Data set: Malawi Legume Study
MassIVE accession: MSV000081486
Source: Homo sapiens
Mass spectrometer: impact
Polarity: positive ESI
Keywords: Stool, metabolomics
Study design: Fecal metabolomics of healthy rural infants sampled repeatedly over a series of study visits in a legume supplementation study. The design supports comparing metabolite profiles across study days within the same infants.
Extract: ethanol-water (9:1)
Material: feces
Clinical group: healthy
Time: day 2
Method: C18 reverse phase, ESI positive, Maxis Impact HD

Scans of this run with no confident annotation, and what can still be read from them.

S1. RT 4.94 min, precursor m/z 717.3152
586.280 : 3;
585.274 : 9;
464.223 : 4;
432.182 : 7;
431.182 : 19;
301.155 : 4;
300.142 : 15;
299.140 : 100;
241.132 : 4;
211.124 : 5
Tentative composition C38H45N4O10+. A better scan would help confirm this. Confidence 0.73.
Annotated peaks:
  585.274: C33H37N4O6+
  432.182: C26H26NO5+
  301.155: C17H21N2O3+
  299.140: C17H19N2O3+
  211.124: C14H15N2+
Possible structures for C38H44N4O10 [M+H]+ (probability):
  0.25 C=CC1=C(C)C(=Cc2[nH]c(Cc3[nH]c(C=C4NC(=O)C(C)=C4C=C)c(C)c3CCC(=O)O)c(CCC(=O)OC3OCC(O)C(O)C3O)c2C)NC1=O
  0.03 C=CC1=C(C)C(=Cc2[nH]c(Cc3[nH]c(C=C4NC(=O)C(C)=C4C=C)c(C)c3CCC(=O)O)c(CCC(=O)OC3C(O)OCC(O)C3O)c2C)NC1=O (in silico)
  0.72 other

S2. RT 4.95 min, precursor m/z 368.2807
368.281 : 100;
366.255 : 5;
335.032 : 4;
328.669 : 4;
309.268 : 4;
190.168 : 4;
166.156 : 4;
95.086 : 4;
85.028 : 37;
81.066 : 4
Tentative composition C21H38NO4+. Likely class: Fatty Acyls. Confidence 0.85.
Annotated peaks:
  368.281: precursor
  95.086: C7H11+
  85.028: C4H5O2+

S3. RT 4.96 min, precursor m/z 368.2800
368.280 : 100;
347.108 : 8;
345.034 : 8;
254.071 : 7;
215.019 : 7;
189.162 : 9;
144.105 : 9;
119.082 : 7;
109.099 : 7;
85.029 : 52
The ion is C21H38NO4+.

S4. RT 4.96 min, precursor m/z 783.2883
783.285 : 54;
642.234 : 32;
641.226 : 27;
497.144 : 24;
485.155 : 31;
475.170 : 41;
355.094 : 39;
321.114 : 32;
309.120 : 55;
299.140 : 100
Tentative composition C39H44N4NaO12+. Likely class: Tetrapyrroles and derivatives. Confidence 0.67.
Possible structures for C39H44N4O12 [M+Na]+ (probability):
  0.11 Bilirubin glucuronide, C=CC1=C(C)C(=Cc2[nH]c(Cc3[nH]c(C=C4NC(=O)C(C)=C4C=C)c(C)c3CCC(=O)O)c(CCC(=O)OC3OC(C(=O)O)C(O)C(O)C3O)c2C)NC1=O
  0.10 mono(glucosyluronic acid)bilirubin, C=CC1=C(C)C(=Cc2[nH]c(Cc3[nH]c(C=C4NC(=O)C(C)=C4C=C)c(C)c3CCC(=O)OC3OC(C(=O)O)C(O)C(O)C3O)c(CCC(=O)O)c2C)NC1=O
  0.05 C=CC1=C(C)C(=Cc2[nH]c(Cc3[nH]c(C=C4NC(=O)C(C)=C4C=C)c(C)c3CCC(=O)O)c(CCC(=O)OC3C(O)OC(C(=O)O)C(O)C3O)c2C)NC1=O
  0.74 other

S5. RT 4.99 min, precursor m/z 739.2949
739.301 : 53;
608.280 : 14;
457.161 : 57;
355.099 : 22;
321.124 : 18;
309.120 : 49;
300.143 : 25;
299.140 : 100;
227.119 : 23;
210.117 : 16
Tentative composition C38H44N4NaO10+. Likely class: Tetrapyrroles and derivatives. Confidence 0.58.
Annotated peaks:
  739.301: precursor
  227.119: C14H15N2O+
Possible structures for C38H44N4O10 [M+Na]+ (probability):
  0.31 C=CC1=C(C)C(=Cc2[nH]c(Cc3[nH]c(C=C4NC(=O)C(C)=C4C=C)c(C)c3CCC(=O)O)c(CCC(=O)OC3OCC(O)C(O)C3O)c2C)NC1=O
  0.69 other

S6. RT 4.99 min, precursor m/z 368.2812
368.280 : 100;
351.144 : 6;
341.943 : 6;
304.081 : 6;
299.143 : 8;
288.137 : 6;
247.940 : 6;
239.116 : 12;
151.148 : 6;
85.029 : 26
Tentative composition C21H38NO4+. A better scan would help confirm this.

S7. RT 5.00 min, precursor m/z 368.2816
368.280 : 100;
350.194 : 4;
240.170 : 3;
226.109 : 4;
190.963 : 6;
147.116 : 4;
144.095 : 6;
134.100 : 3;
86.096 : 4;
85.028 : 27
The ion is C21H38NO4+. A better scan would help confirm this.

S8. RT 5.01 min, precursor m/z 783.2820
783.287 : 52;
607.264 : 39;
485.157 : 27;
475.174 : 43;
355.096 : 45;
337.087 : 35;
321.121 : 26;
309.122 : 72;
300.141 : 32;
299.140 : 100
Tentative composition C39H44N4NaO12+. Confidence 0.58.
Possible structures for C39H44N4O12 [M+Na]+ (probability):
  0.13 Bilirubin glucuronide, C=CC1=C(C)C(=Cc2[nH]c(Cc3[nH]c(C=C4NC(=O)C(C)=C4C=C)c(C)c3CCC(=O)O)c(CCC(=O)OC3OC(C(=O)O)C(O)C(O)C3O)c2C)NC1=O
  0.05 mono(glucosyluronic acid)bilirubin, C=CC1=C(C)C(=Cc2[nH]c(Cc3[nH]c(C=C4NC(=O)C(C)=C4C=C)c(C)c3CCC(=O)OC3OC(C(=O)O)C(O)C(O)C3O)c(CCC(=O)O)c2C)NC1=O
  0.03 C=CC1=C(C)C(=Cc2[nH]c(Cc3[nH]c(C=C4NC(=O)C(C)=C4C=C)c(C)c3CCC(=O)O)c(CCC(=O)OC3C(O)OC(C(=O)O)C(O)C3O)c2C)NC1=O
  0.79 other

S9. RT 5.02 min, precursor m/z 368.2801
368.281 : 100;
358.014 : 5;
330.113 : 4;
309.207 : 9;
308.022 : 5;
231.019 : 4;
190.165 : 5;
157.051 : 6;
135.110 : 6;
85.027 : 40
Tentative composition C21H38NO4+.

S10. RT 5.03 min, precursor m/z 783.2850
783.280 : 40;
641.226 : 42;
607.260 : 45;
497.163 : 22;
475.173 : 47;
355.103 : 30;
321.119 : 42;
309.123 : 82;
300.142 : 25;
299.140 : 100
Likely formula C39H44N4O12 ([M+Na]+, ion C39H44N4NaO12+). Likely class: Tetrapyrroles and derivatives. Confidence 0.75.
Possible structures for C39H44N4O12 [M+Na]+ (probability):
  0.15 Bilirubin glucuronide, C=CC1=C(C)C(=Cc2[nH]c(Cc3[nH]c(C=C4NC(=O)C(C)=C4C=C)c(C)c3CCC(=O)O)c(CCC(=O)OC3OC(C(=O)O)C(O)C(O)C3O)c2C)NC1=O
  0.14 mono(glucosyluronic acid)bilirubin, C=CC1=C(C)C(=Cc2[nH]c(Cc3[nH]c(C=C4NC(=O)C(C)=C4C=C)c(C)c3CCC(=O)OC3OC(C(=O)O)C(O)C(O)C3O)c(CCC(=O)O)c2C)NC1=O
  0.07 C=CC1=C(C)C(=Cc2[nH]c(Cc3[nH]c(C=C4NC(=O)C(C)=C4C=C)c(C)c3CCC(=O)O)c(CCC(=O)OC3C(O)OC(C(=O)O)C(O)C3O)c2C)NC1=O
  0.64 other

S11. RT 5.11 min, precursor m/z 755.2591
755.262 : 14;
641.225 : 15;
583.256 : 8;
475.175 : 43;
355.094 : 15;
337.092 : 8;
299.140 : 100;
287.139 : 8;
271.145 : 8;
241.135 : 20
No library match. Ranked ion formulas (unconfirmed): C42H40N2NaO10+ 0.16.

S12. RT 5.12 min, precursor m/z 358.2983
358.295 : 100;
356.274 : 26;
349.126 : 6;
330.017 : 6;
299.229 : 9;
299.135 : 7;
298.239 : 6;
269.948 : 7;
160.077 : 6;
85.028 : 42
Tentative composition C20H40NO4+. A better scan would help confirm this.

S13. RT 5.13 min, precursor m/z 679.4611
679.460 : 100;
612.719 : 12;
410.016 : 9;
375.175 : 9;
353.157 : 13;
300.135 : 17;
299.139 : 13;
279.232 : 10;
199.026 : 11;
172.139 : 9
Tentative composition C33H68NaO12+. Another ion of the same compound would help confirm this.

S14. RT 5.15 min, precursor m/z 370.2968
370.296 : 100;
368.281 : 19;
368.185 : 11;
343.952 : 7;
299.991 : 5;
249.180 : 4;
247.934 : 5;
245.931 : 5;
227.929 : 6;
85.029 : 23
Tentative composition C21H40NO4+. A better scan would help confirm this.

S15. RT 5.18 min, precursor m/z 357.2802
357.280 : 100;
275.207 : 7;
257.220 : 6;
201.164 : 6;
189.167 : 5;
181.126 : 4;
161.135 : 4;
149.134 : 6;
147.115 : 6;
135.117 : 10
The ion is C24H37O2+.

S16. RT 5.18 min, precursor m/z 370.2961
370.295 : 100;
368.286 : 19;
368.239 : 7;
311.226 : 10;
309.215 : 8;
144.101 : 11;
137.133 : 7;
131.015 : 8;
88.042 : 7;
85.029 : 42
The ion is C21H40NO4+.

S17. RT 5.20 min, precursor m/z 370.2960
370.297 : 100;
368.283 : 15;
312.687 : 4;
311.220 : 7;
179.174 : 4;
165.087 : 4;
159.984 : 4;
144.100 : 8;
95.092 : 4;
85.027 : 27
Tentative composition C21H40NO4+.

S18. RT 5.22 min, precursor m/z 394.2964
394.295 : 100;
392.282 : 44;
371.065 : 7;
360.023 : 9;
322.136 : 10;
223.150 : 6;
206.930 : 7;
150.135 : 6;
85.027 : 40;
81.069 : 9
Tentative composition C23H40NO4+.

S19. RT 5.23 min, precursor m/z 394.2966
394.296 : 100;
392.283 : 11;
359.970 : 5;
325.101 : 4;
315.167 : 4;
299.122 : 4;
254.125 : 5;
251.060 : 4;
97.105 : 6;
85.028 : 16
Tentative composition C23H40NO4+. A better scan would help confirm this.

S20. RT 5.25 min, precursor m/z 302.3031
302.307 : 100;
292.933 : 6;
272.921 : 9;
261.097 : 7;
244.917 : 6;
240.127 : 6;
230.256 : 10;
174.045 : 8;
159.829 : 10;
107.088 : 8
Tentative composition C18H40NO2+. A better scan would help confirm this.

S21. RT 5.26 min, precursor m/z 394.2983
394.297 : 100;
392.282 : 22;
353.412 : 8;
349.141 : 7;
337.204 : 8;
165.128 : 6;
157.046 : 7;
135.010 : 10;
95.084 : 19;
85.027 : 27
Tentative composition C23H40NO4+. A better scan would help confirm this.

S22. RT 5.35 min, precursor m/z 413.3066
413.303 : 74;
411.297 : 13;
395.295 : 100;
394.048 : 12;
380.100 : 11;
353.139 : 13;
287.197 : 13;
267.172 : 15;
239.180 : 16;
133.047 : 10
Tentative composition C27H41O3+. Confidence 0.83.
Annotated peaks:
  395.295: C27H39O2+ (H2O lost)
  239.180: C18H23+

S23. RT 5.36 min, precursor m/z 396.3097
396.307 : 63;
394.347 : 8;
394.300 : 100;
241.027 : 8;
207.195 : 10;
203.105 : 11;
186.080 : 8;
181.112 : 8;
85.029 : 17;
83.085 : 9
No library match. No confident formula. Low-mass fragments fit 85.029 C4H5O2+, 83.085 C6H11+.

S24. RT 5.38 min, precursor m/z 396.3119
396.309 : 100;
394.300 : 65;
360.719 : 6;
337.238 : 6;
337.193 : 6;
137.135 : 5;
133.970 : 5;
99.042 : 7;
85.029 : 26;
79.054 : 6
Tentative composition C23H42NO4+.

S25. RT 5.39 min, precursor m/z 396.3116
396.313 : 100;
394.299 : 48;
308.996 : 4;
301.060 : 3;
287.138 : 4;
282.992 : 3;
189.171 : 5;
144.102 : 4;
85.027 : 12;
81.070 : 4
The ion is C23H42NO4+. A better scan would help confirm this.

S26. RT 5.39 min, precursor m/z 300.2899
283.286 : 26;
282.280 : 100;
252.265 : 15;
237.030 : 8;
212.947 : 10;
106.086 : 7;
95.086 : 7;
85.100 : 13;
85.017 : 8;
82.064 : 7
Likely formula C18H37NO2 ([M+H]+, ion C18H38NO2+). Confidence 0.79.
Annotated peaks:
  282.280: C18H36NO+ (H2O lost)
  106.086: C4H12NO2+
  95.086: C7H11+

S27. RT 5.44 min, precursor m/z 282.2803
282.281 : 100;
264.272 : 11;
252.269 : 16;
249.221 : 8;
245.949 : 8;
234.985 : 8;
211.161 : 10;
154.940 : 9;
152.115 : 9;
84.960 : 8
The ion is C18H36NO+. A better scan would help confirm this.

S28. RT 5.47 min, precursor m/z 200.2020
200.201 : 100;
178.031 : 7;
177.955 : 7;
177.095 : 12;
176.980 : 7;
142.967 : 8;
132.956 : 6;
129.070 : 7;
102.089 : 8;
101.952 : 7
Tentative composition C12H26NO+. A better scan would help confirm this.

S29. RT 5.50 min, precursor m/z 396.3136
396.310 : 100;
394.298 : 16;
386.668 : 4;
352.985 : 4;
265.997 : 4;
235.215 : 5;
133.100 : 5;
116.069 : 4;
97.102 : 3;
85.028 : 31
Tentative composition C23H42NO4+. A better scan would help confirm this.

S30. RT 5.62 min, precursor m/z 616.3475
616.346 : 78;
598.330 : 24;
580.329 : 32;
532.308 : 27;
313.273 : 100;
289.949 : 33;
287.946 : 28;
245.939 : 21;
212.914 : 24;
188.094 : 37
Tentative composition C27H55NO12P+.

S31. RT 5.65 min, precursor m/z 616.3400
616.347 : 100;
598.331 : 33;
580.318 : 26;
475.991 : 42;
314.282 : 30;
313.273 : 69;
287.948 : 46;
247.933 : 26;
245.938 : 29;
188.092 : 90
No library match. No confident formula. Precursor loses H2O to 598.331, 2 H2O to 580.318.

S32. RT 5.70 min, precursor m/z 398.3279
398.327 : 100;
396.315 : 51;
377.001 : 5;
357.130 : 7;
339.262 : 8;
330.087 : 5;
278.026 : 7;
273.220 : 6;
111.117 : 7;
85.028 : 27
Tentative composition C23H44NO4+.

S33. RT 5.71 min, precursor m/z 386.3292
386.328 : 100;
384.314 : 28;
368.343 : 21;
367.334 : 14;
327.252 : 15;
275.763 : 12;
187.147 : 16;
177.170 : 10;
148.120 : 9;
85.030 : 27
Tentative composition C22H44NO4+. A better scan would help confirm this.

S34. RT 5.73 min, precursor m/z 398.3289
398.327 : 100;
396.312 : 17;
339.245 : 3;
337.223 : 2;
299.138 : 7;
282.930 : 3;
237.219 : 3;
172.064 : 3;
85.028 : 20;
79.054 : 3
The ion is C23H44NO4+. A better scan would help confirm this.
